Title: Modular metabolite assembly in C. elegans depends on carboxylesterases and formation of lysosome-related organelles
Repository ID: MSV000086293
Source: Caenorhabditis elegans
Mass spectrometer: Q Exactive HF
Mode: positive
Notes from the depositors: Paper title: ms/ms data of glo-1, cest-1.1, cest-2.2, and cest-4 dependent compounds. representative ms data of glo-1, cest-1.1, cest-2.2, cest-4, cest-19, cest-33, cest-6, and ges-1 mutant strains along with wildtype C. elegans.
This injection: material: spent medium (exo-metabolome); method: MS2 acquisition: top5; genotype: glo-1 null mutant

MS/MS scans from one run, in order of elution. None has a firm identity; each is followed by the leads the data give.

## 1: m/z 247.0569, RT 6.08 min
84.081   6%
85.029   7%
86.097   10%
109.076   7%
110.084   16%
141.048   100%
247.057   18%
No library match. Formula candidates: C9H15N2O2S2+ (84% of fragment height). If right, neutral C9H14N2O2S2, [M+H]+. Under C9H15N2O2S2+: fragments: 141.048 C6H9N2S+, 109.076 C6H9N2+, 86.097 C5H12N+, 85.029 C4H5O2+, 84.081 C5H10N+.

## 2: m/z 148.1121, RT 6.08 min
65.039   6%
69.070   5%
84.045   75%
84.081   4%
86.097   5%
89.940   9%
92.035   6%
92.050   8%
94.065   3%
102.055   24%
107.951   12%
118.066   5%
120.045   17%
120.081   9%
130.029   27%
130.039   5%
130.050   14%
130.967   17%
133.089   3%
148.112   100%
Ion formula probably C10H14N+.

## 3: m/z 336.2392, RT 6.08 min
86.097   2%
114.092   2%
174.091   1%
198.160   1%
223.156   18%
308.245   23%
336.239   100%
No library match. Formula candidates: C16H34NO6+ (78% of fragment height). Mass differences fit CO to 308.245. Fragments with one fitting formula: 114.092 C6H12NO+, 86.097 C5H12N+.

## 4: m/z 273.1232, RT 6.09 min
58.066   2% [C3H8N+]
84.081   31% [C5H10N+]
86.097   4% [C5H12N+]
100.076   2% [C5H10NO+]
118.065   7% [C8H8N+]
132.066   4% [C5H10NO3+]
156.040   5%
170.071   1%
172.076   11% [C11H10NO+]
182.083   2%
195.092   3% [C13H11N2+ loss of C2H6O3]
198.066   5%
201.066   1% [C11H9N2O2+ loss of C4H8O]
209.108   2% [C14H13N2+ loss of CH2O2 + H2O]
213.066   2%
214.086   3%
225.102   1%
230.093   7%
237.103   4% [C15H13N2O+ loss of 2 H2O]
241.073   1%
255.113   13% [C15H15N2O2+ loss of H2O]
273.124   100% [precursor]
Ion formula probably C15H17N2O3+.

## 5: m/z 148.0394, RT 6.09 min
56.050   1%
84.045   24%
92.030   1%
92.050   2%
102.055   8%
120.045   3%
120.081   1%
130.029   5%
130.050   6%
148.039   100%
Ion formula probably C8H6NO2+.

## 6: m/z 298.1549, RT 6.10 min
72.082   5% [C4H10N+]
84.082   5% [C5H10N+]
86.097   8% [C5H12N+]
150.115   100% [C9H14N2+•]
225.103   5% [C14H13N2O+ loss of C3H7NO]
239.139   10%
253.097   5%
280.145   17% [C17H18N3O+ loss of H2O]
298.156   23% [precursor]
Ion C17H20N3O2+, likely [M+H]+ of C17H19N3O2; structure open.

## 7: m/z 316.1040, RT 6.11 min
113.035   5% [C4H5N2O2+]
114.092   5%
118.065   100% [C8H8N+]
156.041   71% [C5H6N3O3+]
157.076   5% [C10H9N2+]
170.071   10% [C10H8N3+]
198.066   38% [C11H8N3O+]
213.065   23% [C10H7N5O+•]
214.085   19% [C11H10N4O+•]
216.077   5% [C11H10N3O2+]
224.046   15%
229.061   19% [C12H9N2O3+ loss of C2H5N3O]
230.093   76% [C12H12N3O2+ loss of C2H2N2O2]
241.072   22% [C12H9N4O2+ loss of C2H5NO2]
256.072   73%
273.098   46%
Ion formula probably C14H14N5O4+.

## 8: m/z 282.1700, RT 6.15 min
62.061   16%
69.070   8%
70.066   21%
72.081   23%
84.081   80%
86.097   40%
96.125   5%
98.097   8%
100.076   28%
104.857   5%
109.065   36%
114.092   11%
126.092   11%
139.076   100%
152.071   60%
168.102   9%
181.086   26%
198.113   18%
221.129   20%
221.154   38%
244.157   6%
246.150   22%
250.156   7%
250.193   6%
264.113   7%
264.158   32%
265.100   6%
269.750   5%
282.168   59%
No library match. No confident formula. Mass differences fit 2 H2O to 246.150. Fragments with one fitting formula: 126.092 C7H12NO+, 114.092 C6H12NO+, 109.065 C7H9O+, 100.076 C5H10NO+, 98.097 C6H12N+, 86.097 C5H12N+, 84.081 C5H10N+, 72.081 C4H10N+, 70.066 C4H8N+, 69.070 C5H9+, 62.061 C2H8NO+. Commonly read as 86.097 (leucine or isoleucine immonium), 84.081 (lysine or pipecolate immonium), 70.066 (proline immonium), though other structures fit.

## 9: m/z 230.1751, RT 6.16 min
55.055   5% [C4H7+]
57.034   4% [C3H5O+]
57.071   5% [C4H9+]
61.012   7%
62.061   100% [C2H8NO+]
67.965   5%
69.071   13% [C5H9+]
70.066   15% [C4H8N+]
71.069   6%
72.082   9% [C4H10N+]
81.071   10% [C6H9+]
84.082   17% [C5H10N+]
86.097   55% [C5H12N+]
87.100   6%
88.040   11% [C3H6NO2+]
95.996   5%
98.097   7% [C6H12N+]
100.076   67% [C5H10NO+]
105.070   6% [C8H9+]
107.086   7% [C8H11+]
109.101   30% [C8H13+]
112.114   6% [C7H14N+]
114.092   16% [C6H12NO+]
116.072   6% [C5H10NO2+]
133.102   18% [C10H13+ loss of C2H11NO3]
136.096   5%
140.091   12%
151.112   8% [C10H15O+ loss of C2H9NO2]
151.123   5%
182.102   10%
189.001   11%
202.033   6%
212.165   24% [C12H22NO2+ loss of H2O]
Ion C12H24NO3+, likely [M+H]+ of C12H23NO3; structure open.

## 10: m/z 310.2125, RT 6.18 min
70.066   4% [C4H8N+]
72.045   2% [C3H6NO+]
72.082   7% [C4H10N+]
84.081   3% [C5H10N+]
86.097   8% [C5H12N+]
92.031   1%
100.076   2% [C5H10NO+]
114.092   25% [C6H12NO+]
116.071   1% [C5H10NO2+]
179.082   2% [C9H11N2O2+]
197.129   27% [C10H17N2O2+]
211.145   1% [C11H19N2O2+ loss of C5H9NO]
225.161   3% [C12H21N2O2+ loss of C4H7NO]
292.166   3%
310.213   100% [precursor]
Ion C16H28N3O3+, likely [M+H]+ of C16H27N3O3; structure open.

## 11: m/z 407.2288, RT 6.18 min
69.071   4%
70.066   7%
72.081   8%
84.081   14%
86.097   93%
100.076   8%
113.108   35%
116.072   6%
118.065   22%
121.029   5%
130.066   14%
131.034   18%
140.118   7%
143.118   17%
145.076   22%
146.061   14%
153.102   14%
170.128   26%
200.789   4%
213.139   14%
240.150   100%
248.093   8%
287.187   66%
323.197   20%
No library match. No confident formula. Fragments with one fitting formula: 143.118 C7H15N2O+, 140.118 C7H14N3+, 130.066 C9H8N+, 118.065 C8H8N+, 116.072 C5H10NO2+, 113.108 C6H13N2+, 100.076 C5H10NO+, 86.097 C5H12N+, 84.081 C5H10N+, 72.081 C4H10N+, 70.066 C4H8N+. Commonly read as 86.097 (leucine or isoleucine immonium), though other structures fit.

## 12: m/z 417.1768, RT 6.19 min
70.066   100% [C4H8N+]
72.082   5% [C4H10N+]
84.081   7% [C5H10N+]
86.097   24% [C5H12N+]
100.076   4% [C5H10NO+]
125.071   58% [C6H9N2O+]
130.065   5% [C9H8N+]
132.102   5% [C6H14NO2+]
144.081   5% [C10H10N+]
159.092   22% [C10H11N2+]
256.145   31% [C15H18N3O+]
284.140   8% [C16H18N3O2+]
303.098   42%
320.124   8%
332.269   5%
[M+H]+ of C20H24N4O6; a weak lead is O=C(O)CC(NC(=O)C(Cc1c[nH]c2ccccc12)NC(=O)C1CCCN1)C(=O)O or something close to it.
Ranked candidates for C20H24N4O6 [M+H]+: 0.64 O=C(O)CC(NC(=O)C(Cc1c[nH]c2ccccc12)NC(=O)C1CCCN1)C(=O)O; 0.36 other

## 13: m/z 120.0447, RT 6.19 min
65.039   15% [C5H5+ loss of C2HNO]
92.050   87% [C6H6N+ loss of CO]
120.045   100% [precursor]
[M+H-H2O]+ of C7H7NO2; probably 2-Aminobenzoic acid, Nc1ccccc1C(=O)O or a near isomer.
Ranked candidates for C7H7NO2 [M+H-H2O]+: 0.47 2-Aminobenzoic acid, Nc1ccccc1C(=O)O; 0.53 other

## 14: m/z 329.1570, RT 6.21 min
59.068   2%
70.066   17% [C4H8N+]
71.069   3%
72.081   7% [C4H10N+]
84.081   9% [C5H10N+]
86.097   20% [C5H12N+]
98.096   3% [C6H12N+]
98.985   18%
100.076   4% [C5H10NO+]
105.055   21% [C4H9O3+]
114.092   4% [C6H12NO+]
116.071   3% [C5H10NO2+]
136.086   3%
137.834   3%
149.084   3% [C9H11NO+•]
169.133   3%
194.129   4%
199.093   4%
207.112   3% [C9H13N5O+•]
229.156   5%
230.158   10%
255.115   3%
267.204   3%
297.145   5%
329.157   100% [precursor]
Ion formula probably C12H21N6O5+. The call may need more than this one scan.

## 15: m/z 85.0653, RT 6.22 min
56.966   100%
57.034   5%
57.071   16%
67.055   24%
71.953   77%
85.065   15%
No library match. No confident formula. Mass differences fit H2O to 67.055, CO to 57.071. Fragments with one fitting formula: 67.055 C5H7+.

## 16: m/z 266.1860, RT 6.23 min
70.066   2% [C4H8N+]
72.081   2% [C4H10N+]
84.081   5% [C5H10N+]
86.097   4% [C5H12N+]
88.040   3% [C3H6NO2+]
98.097   2% [C6H12N+]
100.076   1% [C5H10NO+]
110.097   20% [C7H12N+]
114.092   3% [C6H12NO+]
123.092   14% [C7H11N2+]
135.092   4% [C8H11N2+]
137.107   1% [C8H13N2+]
139.123   6% [C8H15N2+]
144.102   2% [C7H14NO2+]
153.139   3% [C9H17N2+]
157.098   2% [C7H13N2O2+]
162.103   1% [C9H12N3+]
183.113   2% [C9H15N2O2+ loss of C5H9N]
220.182   5% [C13H22N3+ loss of CH2O2]
264.172   1%
266.187   100% [precursor]
Ion C14H24N3O2+, likely [M+H]+ of C14H23N3O2; structure open.
